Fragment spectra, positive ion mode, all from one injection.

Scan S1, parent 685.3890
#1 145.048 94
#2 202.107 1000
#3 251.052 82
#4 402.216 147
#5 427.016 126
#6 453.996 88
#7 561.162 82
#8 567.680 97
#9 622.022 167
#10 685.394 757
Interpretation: No annotation. Retention time: 144 s.

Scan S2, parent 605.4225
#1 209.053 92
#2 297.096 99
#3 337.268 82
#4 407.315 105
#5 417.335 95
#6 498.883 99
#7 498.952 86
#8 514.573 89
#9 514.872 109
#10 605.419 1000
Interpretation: Ion formula probably C30H62NaO10+. This scan alone may not settle the call. Retention time: 378 s.

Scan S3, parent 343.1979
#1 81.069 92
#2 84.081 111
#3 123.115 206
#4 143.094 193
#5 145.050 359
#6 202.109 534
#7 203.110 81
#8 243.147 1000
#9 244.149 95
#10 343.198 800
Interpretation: No confident match or formula. Retention time: 142 s.

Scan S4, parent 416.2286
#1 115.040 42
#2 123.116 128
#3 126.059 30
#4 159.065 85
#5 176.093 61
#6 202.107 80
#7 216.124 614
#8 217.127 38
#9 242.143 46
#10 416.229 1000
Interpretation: Composition C20H34NO8+; not identified further. This scan alone may not settle the call. Retention time: 143 s.

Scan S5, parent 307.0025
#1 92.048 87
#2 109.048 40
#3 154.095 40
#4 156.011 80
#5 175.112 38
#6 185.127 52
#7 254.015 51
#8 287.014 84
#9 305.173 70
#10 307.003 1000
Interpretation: Composition C10H9ClN4NaO2S+; not identified further. Another ion of the same compound would help confirm this. Retention time: 149 s.

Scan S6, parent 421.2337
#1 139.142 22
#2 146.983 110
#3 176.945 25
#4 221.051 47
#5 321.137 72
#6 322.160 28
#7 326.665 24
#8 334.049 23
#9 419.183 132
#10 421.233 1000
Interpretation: Ion formula probably C18H39NaO7P+. Retention time: 356 s.

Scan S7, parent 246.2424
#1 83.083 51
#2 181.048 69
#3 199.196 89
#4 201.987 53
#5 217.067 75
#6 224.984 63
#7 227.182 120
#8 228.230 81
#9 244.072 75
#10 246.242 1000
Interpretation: Ion formula probably C14H32NO2+. This scan alone may not settle the call. Retention time: 237 s.

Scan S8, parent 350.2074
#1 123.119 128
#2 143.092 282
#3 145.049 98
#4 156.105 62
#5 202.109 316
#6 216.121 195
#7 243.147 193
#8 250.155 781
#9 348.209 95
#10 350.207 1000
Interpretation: Unknown. Retention time: 158 s.

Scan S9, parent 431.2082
#1 99.044 26
#2 111.041 24
#3 129.053 42
#4 133.065 1000 [C9H9O+]
#5 134.068 116
#6 151.076 34
#7 215.039 25
#8 279.126 56
#9 297.132 345 [C15H21O6+ (C9H10O lost)]
#10 298.136 70
Interpretation: Ion formula probably C24H31O7+. This scan alone may not settle the call. Estimated probability 0.79. Retention time: 287 s.

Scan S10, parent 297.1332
#1 99.042 206
#2 125.057 80
#3 133.065 1000 [C9H9O+ (C6H12O5 lost)]
#4 145.043 88
#5 202.104 80
#6 204.965 85
#7 209.126 77
#8 228.079 85
#9 250.054 93
#10 297.135 275 [precursor]
Interpretation: Ion formula probably C15H21O6+. This scan alone may not settle the call. Estimated probability 0.81. Retention time: 286 s.

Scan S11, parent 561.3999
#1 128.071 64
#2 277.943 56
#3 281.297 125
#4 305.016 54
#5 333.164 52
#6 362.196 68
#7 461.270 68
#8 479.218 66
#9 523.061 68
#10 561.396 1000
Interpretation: Ion formula probably C28H58NaO9+. This scan alone may not settle the call. Retention time: 379 s.

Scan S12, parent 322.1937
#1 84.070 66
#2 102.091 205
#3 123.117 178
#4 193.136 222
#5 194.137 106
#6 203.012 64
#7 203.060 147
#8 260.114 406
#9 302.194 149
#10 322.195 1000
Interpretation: Unassigned. Retention time: 138 s.

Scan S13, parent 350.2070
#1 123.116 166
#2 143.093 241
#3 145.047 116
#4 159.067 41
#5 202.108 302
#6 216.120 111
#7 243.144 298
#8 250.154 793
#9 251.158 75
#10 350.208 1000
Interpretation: No confident match or formula. Retention time: 158 s.

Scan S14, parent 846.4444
#1 119.085 152 [C9H11+]
#2 135.081 38
#3 281.140 31
#4 415.211 238 [C24H31O6+]
#5 416.216 54
#6 432.240 52
#7 433.242 25
#8 434.185 33
#9 437.194 1000 [C26H29O6+]
#10 438.197 145
Interpretation: Ion formula probably C48H64NO12+. Another ion of the same compound would help confirm this. Estimated probability 0.59. Retention time: 301 s.

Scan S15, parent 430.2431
#1 102.091 56
#2 115.039 29 [C5H7O3+]
#3 123.117 103 [C9H15+]
#4 159.066 141
#5 176.091 32 [C7H14NO4+]
#6 216.124 556 [C10H18NO4+]
#7 217.124 122
#8 242.143 39
#9 255.162 29
#10 430.245 1000 [precursor]
Interpretation: Ion formula probably C21H36NO8+. The call may need more than this one scan. Estimated probability 0.53. Retention time: 169 s.

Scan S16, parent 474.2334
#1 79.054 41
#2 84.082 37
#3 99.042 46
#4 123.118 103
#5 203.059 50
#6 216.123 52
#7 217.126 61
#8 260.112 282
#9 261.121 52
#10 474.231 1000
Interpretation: No confident match or formula. Retention time: 154 s.

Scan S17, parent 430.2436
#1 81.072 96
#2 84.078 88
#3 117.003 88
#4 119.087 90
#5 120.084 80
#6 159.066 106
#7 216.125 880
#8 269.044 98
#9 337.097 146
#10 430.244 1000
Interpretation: Composition C21H36NO8+; not identified further. This scan alone may not settle the call. Retention time: 168 s.

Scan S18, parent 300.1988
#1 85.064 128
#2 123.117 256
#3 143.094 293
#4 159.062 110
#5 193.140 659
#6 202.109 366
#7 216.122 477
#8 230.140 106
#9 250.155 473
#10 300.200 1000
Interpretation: Not annotated. Retention time: 142 s.

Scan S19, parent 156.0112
#1 78.046 38
#2 79.011 42
#3 92.048 280
#4 95.035 30
#5 96.044 59 [C5H6NO+ (COS lost)]
#6 108.044 1000 [C6H6NO+ (OS lost)]
#7 109.051 39
#8 114.968 33
#9 118.998 30
#10 156.012 859 [precursor]
Interpretation: [M+H-H2O]+ of C6H7NO3S, probably Sulfanilic acid, Nc1ccc(S(=O)(=O)O)cc1. This scan alone may not settle the call. Estimated probability 0.80. Retention time: 149 s.
Possible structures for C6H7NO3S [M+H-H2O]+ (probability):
Sulfanilic acid, Nc1ccc(S(=O)(=O)O)cc1: 80%
something else: 20%

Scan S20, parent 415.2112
#1 83.049 78 [C5H7O+]
#2 111.045 108
#3 119.085 1000 [C9H11+]
#4 120.087 104
#5 135.077 167
#6 175.044 69
#7 203.078 90
#8 305.102 67 [C16H17O6+ (C8H14 lost)]
#9 371.886 67
#10 415.214 208 [precursor]
Interpretation: Ion C24H31O6+, likely [M+H]+ of C24H30O6; structure open. Estimated probability 0.82. Retention time: 299 s.

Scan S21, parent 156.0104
#1 80.050 62 [C5H6N+ (CO2S lost)]
#2 92.050 338 [C6H6N+ (O2S lost)]
#3 96.044 96 [C5H6NO+ (COS lost)]
#4 108.044 1000 [C6H6NO+ (OS lost)]
#5 120.050 64
#6 131.960 54
#7 132.984 56
#8 133.036 67
#9 156.011 925 [precursor]
Interpretation: Ion formula probably C6H6NO2S+. Estimated probability 0.54. Retention time: 152 s.

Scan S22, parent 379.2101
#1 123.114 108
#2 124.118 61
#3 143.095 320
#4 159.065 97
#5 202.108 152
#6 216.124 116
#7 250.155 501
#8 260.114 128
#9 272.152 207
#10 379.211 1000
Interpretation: No confident match or formula. Retention time: 165 s.

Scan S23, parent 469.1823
#1 124.110 67 [C6H15NNa+]
#2 133.063 246
#3 187.023 57 [C6H4N4NaO2+]
#4 276.134 67 [C14H18N3O3+ (C11H8NNaO lost)]
#5 280.987 67
#6 299.186 57 [C17H23N4O+ (C8H3NaO3 lost)]
#7 352.113 82 [C16H17N4NaO4+•]
#8 372.055 67
#9 405.485 107
#10 469.185 1000 [precursor]
Interpretation: Ion formula probably C25H26N4NaO4+. Another ion of the same compound would help confirm this. Estimated probability 0.72. Retention time: 262 s.

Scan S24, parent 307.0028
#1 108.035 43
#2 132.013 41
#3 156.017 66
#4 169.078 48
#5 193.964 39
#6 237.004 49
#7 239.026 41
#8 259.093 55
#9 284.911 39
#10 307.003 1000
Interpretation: Ion formula probably C10H9ClN4NaO2S+. Another ion of the same compound would help confirm this. Retention time: 151 s.

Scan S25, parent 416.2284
#1 81.070 41 [C6H9+]
#2 84.080 18
#3 123.117 108 [C9H15+]
#4 124.119 59
#5 159.066 81 [C7H11O4+]
#6 202.107 174 [C9H16NO4+]
#7 203.113 22
#8 216.123 541 [C10H18NO4+]
#9 217.128 28
#10 416.227 1000 [precursor]
Interpretation: Ion C20H34NO8+, likely [M+H]+ of C20H33NO8; structure open. This scan alone may not settle the call. Estimated probability 0.89. Retention time: 144 s.

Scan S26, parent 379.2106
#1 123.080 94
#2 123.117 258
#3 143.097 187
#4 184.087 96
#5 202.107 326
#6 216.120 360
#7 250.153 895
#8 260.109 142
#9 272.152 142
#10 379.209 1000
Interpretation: No annotation. Retention time: 164 s.

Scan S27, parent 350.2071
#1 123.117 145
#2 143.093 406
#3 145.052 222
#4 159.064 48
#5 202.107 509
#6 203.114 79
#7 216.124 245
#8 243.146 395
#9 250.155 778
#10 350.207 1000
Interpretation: No confident match or formula. Retention time: 159 s.

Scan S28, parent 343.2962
#1 97.064 104 [C6H9O+]
#2 186.823 98
#3 211.039 84
#4 217.060 92
#5 240.232 1000 [C15H30NO+ (C4H9NO2 lost)]
#6 241.233 199
#7 244.079 95
#8 325.245 98
#9 341.273 109
#10 343.292 171 [precursor]
Interpretation: Ion formula probably C19H39N2O3+. Estimated probability 0.79. Retention time: 275 s.

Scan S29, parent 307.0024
#1 108.044 56 [C6H6NO+ (C4H3ClN3NaOS lost)]
#2 115.053 56
#3 130.016 62 [C4H5ClN3+ (C6H4NNaO2S lost)]
#4 161.988 68 [C4H5ClN3S+ (C6H4NNaO2 lost)]
#5 167.037 62 [C8H8ClN2+ (C2HN2NaO2S lost)]
#6 187.975 68
#7 201.081 74
#8 216.125 71
#9 244.040 74
#10 307.001 1000 [precursor]
Interpretation: Composition C10H9ClN4NaO2S+; not identified further. Another ion of the same compound would help confirm this. Estimated probability 0.93. Retention time: 148 s.

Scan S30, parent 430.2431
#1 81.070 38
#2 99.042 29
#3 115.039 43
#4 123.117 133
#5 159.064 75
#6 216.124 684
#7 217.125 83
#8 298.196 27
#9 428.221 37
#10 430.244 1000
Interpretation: Unknown. Retention time: 170 s.

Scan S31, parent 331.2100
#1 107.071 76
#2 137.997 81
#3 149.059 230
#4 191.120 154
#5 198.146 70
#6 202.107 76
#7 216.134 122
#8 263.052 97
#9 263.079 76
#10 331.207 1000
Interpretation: Unassigned. Retention time: 189 s.

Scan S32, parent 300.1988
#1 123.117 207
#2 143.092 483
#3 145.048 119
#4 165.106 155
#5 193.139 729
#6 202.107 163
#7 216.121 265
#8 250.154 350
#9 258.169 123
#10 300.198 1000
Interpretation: Not annotated. Retention time: 141 s.

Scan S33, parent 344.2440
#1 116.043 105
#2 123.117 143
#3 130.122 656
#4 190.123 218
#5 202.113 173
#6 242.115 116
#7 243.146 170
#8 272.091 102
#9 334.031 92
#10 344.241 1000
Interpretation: Unassigned. Retention time: 162 s.

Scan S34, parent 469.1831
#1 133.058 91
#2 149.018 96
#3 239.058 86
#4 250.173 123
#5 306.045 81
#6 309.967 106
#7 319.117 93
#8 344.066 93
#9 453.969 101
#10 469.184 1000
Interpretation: Ion formula probably C24H30NaO8+. This scan alone may not settle the call. Retention time: 255 s.

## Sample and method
Sample metadata: blank or medium control
